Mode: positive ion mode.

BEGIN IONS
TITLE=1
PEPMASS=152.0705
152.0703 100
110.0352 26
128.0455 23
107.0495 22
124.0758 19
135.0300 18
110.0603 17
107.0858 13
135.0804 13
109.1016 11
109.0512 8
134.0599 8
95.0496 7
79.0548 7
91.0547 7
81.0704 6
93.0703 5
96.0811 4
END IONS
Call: Ion formula C8H10NO2+; adduct and structure open. tR 274 s.

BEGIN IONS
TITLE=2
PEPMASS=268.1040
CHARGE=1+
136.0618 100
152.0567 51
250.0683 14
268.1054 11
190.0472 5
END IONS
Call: Tentatively Adenosine, Nc1ncnc2c1ncn2C1OC(CO)C(O)C1O (C10H13N5O4, [M+H]+). Class: Purine nucleosides. tR 275 s.
Structure candidates for C10H13N5O4 [M+H]+, most likely first: Adenosine, Nc1ncnc2c1ncn2C1OC(CO)C(O)C1O 0.66 | not listed 0.34
Annotated peaks: 268.1054: C10H14N5O4+ precursor | 152.0567: C5H6N5O+ | 136.0618: C5H6N5+

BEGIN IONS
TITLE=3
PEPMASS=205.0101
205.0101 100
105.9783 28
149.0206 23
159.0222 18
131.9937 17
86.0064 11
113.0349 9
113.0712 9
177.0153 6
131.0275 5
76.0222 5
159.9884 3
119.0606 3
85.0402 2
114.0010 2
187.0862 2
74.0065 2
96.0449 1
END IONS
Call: [M+H]+ of C6H8N2O2S2; a weak lead is 3,4-dithia-7,9-diazabicyclo[4.2.2]decane-8,10-dione, O=C1NC2CSSCC1NC2=O or something close to it. tR 276 s.
Structure candidates for C6H8N2O2S2 [M+H]+, most likely first: 3,4-dithia-7,9-diazabicyclo[4.2.2]decane-8,10-dione, O=C1NC2CSSCC1NC2=O 0.52 | not listed 0.48
Annotated peaks: 205.0101: C6H9N2O2S2+ precursor | 177.0153: C5H9N2OS2+ loss of CO | 159.9884: C5H6NOS2+ loss of CH3NO | 159.0222: C5H7N2O2S+ loss of CH2S | 149.0206: C4H9N2S2+ loss of C2O2 | 131.9937: C4H6NS2+ loss of C2H3NO2 | 131.0275: C4H7N2OS+ loss of C2H2OS | 114.0010: C4H4NOS+ loss of C2H5NOS | 113.0712: C5H9N2O+ loss of COS2 | 113.0349: C4H5N2O2+ loss of C2H4S2 | 105.9783: C2H4NS2+ loss of C4H5NO2 | 96.0449: C5H6NO+ | 86.0064: C3H4NS+ | 85.0402: C3H5N2O+ | 76.0222: C2H6NS+ | 74.0065: C2H4NS+

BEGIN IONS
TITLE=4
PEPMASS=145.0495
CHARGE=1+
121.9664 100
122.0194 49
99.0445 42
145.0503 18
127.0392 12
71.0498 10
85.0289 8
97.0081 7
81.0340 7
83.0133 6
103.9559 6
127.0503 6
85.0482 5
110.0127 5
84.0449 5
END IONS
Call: Ion formula C6H9O4+; adduct and structure open. Some main peaks are unassigned, so the spectrum may be mixed. tR 277 s.

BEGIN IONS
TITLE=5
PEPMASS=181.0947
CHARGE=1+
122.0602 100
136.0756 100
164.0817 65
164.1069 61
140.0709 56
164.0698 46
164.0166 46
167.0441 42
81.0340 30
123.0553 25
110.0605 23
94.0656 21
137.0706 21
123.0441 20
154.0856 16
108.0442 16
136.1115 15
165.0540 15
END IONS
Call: Ion formula C7H14N2NaO2+; adduct and structure open. This ion alone may not settle the call. Some main peaks are unassigned, so the spectrum may be mixed. tR 282 s.

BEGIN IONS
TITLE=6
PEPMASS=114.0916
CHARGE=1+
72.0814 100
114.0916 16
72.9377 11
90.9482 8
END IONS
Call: Tentative composition C6H12NO+. tR 285 s.
Structure candidates for C6H11NO [M+H]+, most likely first: 1-(2,3-dimethylaziridin-1-yl)ethanone, CC(=O)N1C(C)C1C 0.10 | not listed 0.90
Annotated peaks: 114.0916: C6H12NO+ precursor | 72.0814: C4H10N+ loss of C2H2O

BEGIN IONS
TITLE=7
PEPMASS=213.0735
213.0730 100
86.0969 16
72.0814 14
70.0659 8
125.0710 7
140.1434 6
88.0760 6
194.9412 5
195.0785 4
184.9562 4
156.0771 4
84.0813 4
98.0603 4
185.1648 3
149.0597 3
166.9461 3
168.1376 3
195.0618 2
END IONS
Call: Low-mass fragments fit 156.0771 C6H10N3O2+. Formula: undetermined. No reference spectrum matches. tR 286 s.

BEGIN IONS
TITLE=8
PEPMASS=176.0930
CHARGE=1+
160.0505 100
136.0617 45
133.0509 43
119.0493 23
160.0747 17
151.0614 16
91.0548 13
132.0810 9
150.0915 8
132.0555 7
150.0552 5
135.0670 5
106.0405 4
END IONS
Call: Low-mass fragments fit 136.0617 C5H6N5+, 135.0670 C6H7N4+, 133.0509 C6H5N4+, 132.0810 C9H10N+, 132.0555 C7H6N3+. Commonly read as 136.0617 (protonated adenine), though other structures fit. Formula: undetermined. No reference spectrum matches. tR 287 s.

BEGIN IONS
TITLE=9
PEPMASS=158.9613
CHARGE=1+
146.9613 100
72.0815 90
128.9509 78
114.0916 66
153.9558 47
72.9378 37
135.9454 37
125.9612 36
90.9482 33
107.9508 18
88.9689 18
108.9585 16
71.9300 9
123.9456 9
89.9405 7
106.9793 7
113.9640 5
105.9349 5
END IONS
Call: Likely inorganic or metal-containing ion. tR 287 s.

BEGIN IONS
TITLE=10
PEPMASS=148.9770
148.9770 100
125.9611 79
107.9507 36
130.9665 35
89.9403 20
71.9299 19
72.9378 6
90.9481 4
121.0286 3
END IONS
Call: Likely iron adduct ion: FeC2H7NO3+. tR 288 s.

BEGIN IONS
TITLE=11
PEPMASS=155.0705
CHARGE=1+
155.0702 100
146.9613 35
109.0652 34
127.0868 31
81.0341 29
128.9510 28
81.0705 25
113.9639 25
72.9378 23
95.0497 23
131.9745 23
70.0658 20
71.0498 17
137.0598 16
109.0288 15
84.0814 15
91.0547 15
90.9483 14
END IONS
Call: Mass differences fit H2O to 137.0598, CH2O2 to 109.0652, C2H4O2 to 95.0497, C2H2O3 to 81.0705. Low-mass fragments fit 137.0598 C8H9O2+, 109.0652 C7H9O+, 109.0288 C6H5O2+, 95.0497 C6H7O+, 91.0547 C7H7+. Commonly read as 91.0547 (benzyl or tropylium), though other structures fit. Formula: undetermined. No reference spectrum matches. tR 288 s.

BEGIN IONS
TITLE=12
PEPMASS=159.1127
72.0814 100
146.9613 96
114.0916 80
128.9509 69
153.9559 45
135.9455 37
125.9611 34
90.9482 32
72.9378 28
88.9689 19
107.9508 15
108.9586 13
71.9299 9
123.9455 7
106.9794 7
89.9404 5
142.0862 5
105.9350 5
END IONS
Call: Ion C7H15N2O2+, likely [M+H]+ of C7H14N2O2; structure open. Some main peaks are unassigned, so the spectrum may be mixed. tR 289 s.

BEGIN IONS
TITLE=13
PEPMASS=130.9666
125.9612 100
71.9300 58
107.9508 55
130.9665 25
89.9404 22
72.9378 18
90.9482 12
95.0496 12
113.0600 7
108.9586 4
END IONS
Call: Likely inorganic or metal-containing ion. tR 292 s.

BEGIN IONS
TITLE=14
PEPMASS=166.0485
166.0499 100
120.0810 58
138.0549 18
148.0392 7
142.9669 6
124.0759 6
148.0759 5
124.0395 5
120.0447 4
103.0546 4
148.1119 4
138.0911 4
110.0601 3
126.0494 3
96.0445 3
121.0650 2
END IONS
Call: Mass differences fit H2O to 148.0392, CO to 138.0549. Low-mass fragments fit 148.0392 C8H6NO2+, 138.0549 C7H8NO2+, 124.0395 C6H6NO2+, 103.0546 C8H7+. Formula: undetermined. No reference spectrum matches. tR 293 s.

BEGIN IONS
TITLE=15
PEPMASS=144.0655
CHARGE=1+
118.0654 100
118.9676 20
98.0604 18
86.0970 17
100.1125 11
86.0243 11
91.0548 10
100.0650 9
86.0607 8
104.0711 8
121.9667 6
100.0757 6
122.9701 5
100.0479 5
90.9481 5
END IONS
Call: Tentative composition C6H10NO3+. This scan alone may not settle the call. Some main peaks are unassigned, so the spectrum may be mixed. tR 294 s.

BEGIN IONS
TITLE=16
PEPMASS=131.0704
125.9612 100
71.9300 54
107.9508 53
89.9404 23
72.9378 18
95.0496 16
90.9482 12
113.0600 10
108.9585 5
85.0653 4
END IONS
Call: Likely inorganic or metal-containing ion. tR 294 s.

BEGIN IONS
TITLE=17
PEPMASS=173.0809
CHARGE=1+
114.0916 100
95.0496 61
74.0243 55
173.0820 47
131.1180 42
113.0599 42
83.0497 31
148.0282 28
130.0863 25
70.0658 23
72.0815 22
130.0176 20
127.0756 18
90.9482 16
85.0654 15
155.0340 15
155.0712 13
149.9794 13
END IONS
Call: Mass differences fit H2O to 155.0712, CH2O2 to 127.0756, C2H4O2 to 113.0599. Low-mass fragments fit 127.0756 C7H11O2+, 113.0599 C6H9O2+, 95.0496 C6H7O+, 83.0497 C5H7O+. Formula: undetermined. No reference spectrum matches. tR 296 s.

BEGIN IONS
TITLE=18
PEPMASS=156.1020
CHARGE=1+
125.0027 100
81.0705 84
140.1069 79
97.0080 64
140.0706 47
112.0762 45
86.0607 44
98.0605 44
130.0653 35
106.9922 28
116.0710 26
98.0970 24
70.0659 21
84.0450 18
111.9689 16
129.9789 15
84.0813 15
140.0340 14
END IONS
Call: Ion C8H14NO2+, likely [M+H]+ of C8H13NO2; structure open. tR 296 s.
Annotated peaks: 140.0706: C7H10NO2+ loss of CH4 | 116.0710: C5H10NO2+ loss of C3H4 | 112.0762: C6H10NO+ loss of C2H4O | 98.0970: C6H12N+ loss of C2H2O2 | 98.0605: C5H8NO+ loss of C3H6O | 86.0607: C4H8NO+ loss of C4H6O | 84.0813: C5H10N+ loss of C3H4O2 | 84.0450: C4H6NO+ loss of C4H8O | 81.0705: C6H9+ loss of C2H5NO2 | 70.0659: C4H8N+ loss of C4H6O2

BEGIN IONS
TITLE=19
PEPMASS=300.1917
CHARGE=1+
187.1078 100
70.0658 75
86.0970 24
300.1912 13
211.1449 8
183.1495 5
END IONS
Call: Ion C14H26N3O4+, likely [M+H]+ of C14H25N3O4; structure open. Class: Carboxylic acids and derivatives. tR 298 s.
Structure candidates for C14H25N3O4 [M+H]+, most likely first: Ile-Pro-Ala, CCC(C)C(N)C(=O)N1CCCC1C(=O)NC(C)C(=O)O 0.16 | Leu-Pro-Ala, CC(C)CC(N)C(=O)N1CCCC1C(=O)NC(C)C(=O)O 0.11 | not listed 0.73
Annotated peaks: 300.1912: C14H26N3O4+ precursor | 211.1449: C11H19N2O2+ loss of C3H7NO2 | 187.1078: C8H15N2O3+ | 183.1495: C10H19N2O+ | 86.0970: C5H12N+ | 70.0658: C4H8N+

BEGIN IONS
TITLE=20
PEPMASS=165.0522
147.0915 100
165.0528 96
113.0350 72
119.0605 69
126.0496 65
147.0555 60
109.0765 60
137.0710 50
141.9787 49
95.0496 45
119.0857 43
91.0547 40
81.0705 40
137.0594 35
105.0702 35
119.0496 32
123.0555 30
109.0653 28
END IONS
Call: Low-mass fragments fit 123.0555 C6H7N2O+, 119.0605 C7H7N2+, 113.0350 C4H5N2O2+, 109.0653 C7H9O+, 95.0496 C6H7O+. Formula: undetermined. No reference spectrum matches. tR 299 s.

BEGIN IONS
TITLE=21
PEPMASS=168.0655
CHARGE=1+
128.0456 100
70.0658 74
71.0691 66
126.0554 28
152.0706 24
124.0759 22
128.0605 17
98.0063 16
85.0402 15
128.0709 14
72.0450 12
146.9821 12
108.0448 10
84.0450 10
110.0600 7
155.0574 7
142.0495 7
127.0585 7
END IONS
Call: Ion formula C8H10NO3+; adduct and structure open. tR 299 s.

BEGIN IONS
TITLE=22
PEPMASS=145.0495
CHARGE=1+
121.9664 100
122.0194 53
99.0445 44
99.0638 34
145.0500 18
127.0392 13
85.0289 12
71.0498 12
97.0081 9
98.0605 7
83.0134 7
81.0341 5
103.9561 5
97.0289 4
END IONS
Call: Ion formula C6H9O4+; adduct and structure open. Some main peaks are unassigned, so the spectrum may be mixed. tR 301 s.

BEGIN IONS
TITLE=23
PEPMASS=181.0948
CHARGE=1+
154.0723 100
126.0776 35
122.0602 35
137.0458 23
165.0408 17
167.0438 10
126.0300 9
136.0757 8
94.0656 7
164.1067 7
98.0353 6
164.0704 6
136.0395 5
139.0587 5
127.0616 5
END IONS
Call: Ion C7H14N2NaO2+, likely [M+Na]+ of C7H14N2O2; structure open. This ion alone may not settle the call. tR 303 s.
Annotated peaks: 122.0602: C7H8NO+ loss of H6NNaO | 94.0656: C6H8N+ loss of CH6NNaO2

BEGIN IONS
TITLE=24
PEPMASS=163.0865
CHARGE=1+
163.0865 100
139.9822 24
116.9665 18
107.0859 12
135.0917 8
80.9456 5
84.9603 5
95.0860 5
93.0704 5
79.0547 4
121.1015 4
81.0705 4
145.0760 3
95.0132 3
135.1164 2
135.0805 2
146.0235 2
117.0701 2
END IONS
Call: Tentative composition C9H11N2O+. tR 303 s.

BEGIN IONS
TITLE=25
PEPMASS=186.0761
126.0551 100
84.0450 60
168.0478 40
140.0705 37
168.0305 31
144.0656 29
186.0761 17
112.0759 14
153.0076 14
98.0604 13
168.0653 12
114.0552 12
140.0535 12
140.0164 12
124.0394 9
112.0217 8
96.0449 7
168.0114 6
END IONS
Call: Ion C8H12NO4+, likely [M+H]+ of C8H11NO4; structure open. tR 304 s.
Annotated peaks: 186.0761: C8H12NO4+ precursor | 168.0653: C8H10NO3+ loss of H2O | 144.0656: C6H10NO3+ loss of C2H2O | 140.0705: C7H10NO2+ loss of CH2O2 | 126.0551: C6H8NO2+ loss of C2H4O2 | 124.0394: C6H6NO2+ loss of C2H6O2 | 114.0552: C5H8NO2+ loss of C3H4O2 | 112.0759: C6H10NO+ loss of C2H2O3 | 98.0604: C5H8NO+ loss of C3H4O3 | 96.0449: C5H6NO+ loss of C3H6O3 | 84.0450: C4H6NO+

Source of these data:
Species: Streptomyces scabies
Acquired on: Q Exactive
Extract: methanol
Medium: MYM
Genotype: wild type
Study: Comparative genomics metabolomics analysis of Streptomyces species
